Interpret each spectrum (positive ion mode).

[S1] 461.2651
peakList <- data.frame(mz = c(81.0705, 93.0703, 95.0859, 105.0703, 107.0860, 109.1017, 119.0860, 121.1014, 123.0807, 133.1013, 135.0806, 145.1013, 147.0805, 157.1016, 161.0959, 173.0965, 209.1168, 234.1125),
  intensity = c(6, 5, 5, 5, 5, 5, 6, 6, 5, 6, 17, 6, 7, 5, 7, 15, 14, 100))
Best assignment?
Likely formula C25H33NO6 ([M+NH4]+, ion C25H37N2O6+). Retention 569 s.
Ranked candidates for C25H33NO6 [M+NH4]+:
- 20% CC(C)OCC(O)COc1ccc(C(C)(C)c2ccc(OCC3CNC(=O)O3)cc2)cc1 (in silico)
- 80% other
Assigned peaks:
- 81.0705 C6H9+
- 93.0703 C7H9+
- 95.0859 C7H11+
- 105.0703 C8H9+
- 107.0860 C8H11+
- 109.1017 C8H13+
- 119.0860 C9H11+
- 121.1014 C9H13+
- 123.0807 C8H11O+
- 133.1013 C10H13+
- 135.0806 C9H11O+
- 145.1013 C11H13+
- 147.0805 C10H11O+
- 157.1016 C12H13+
- 161.0959 C11H13O+
- 173.0965 C12H13O+
- 234.1125 C13H16NO3+

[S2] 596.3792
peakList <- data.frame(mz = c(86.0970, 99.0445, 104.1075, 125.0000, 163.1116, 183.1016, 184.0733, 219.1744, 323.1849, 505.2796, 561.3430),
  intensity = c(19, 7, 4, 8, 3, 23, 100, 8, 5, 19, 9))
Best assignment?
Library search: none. No confident formula. Small ions: 99.0445 C5H7O2+, 86.0970 C5H12N+. Retention 618 s.

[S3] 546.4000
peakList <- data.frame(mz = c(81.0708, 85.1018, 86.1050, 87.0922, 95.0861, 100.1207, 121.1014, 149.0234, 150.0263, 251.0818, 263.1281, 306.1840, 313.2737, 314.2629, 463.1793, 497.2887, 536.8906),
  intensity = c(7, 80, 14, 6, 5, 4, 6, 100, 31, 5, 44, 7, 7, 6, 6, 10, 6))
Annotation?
Tentative composition C29H56NO8+. Retention 679 s.
Assigned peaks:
- 81.0708 C6H9+
- 85.1018 C6H13+
- 95.0861 C7H11+
- 121.1014 C9H13+
- 149.0234 C8H5O3+
- 263.1281 C15H19O4+

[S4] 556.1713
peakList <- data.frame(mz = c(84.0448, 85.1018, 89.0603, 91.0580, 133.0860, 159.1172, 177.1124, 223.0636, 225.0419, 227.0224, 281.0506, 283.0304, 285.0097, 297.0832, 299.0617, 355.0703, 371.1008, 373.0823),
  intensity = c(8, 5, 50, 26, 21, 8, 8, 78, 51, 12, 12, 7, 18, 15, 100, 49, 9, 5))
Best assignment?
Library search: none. No confident formula. Small ions: 159.1172 C12H15+, 133.0860 C6H13O3+, 89.0603 C4H9O2+, 85.1018 C6H13+, 84.0448 C4H6NO+. Often a marker: 133.0860 (polyethylene glycol unit), 89.0603 (polyethylene glycol unit); isomers are possible. Retention 693 s.

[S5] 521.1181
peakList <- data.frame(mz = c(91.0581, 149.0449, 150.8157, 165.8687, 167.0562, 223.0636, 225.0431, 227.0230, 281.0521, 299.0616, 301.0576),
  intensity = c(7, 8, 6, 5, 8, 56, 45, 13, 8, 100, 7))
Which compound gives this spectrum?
Reads as siloxane background ion. Retention 705 s.

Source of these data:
Source given for the study: environmental samples
Instrument: Q Exactive
Preparation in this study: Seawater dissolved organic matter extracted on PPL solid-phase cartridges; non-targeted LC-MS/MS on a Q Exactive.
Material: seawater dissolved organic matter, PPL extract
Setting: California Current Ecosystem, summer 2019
Extract: PPL solid-phase extraction
Study: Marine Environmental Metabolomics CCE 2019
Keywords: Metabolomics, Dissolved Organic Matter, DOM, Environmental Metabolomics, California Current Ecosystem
